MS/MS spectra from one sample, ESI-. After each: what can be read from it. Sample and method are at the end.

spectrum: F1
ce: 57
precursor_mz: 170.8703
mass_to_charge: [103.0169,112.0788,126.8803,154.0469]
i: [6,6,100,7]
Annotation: Reads as inorganic or metal-containing ion. This scan alone may not settle the call. Confidence 0.77. Retention time: 2.1 min.

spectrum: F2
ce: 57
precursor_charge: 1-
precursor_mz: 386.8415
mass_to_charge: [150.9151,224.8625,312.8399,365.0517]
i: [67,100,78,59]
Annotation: Reads as inorganic or metal-containing ion. Confidence 0.65. Retention time: 2.1 min.

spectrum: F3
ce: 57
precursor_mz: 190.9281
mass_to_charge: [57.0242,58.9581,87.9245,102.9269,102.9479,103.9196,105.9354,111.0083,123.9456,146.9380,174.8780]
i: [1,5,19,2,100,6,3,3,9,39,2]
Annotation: Reads as inorganic or metal-containing ion. Confidence 0.80. Retention time: 2.1 min.

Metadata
MS platform: Thermo Q Exactive HF hybrid Orbitrap
Study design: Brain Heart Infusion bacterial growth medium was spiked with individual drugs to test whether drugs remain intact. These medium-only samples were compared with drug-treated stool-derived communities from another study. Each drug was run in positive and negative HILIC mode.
Run type: blank
Data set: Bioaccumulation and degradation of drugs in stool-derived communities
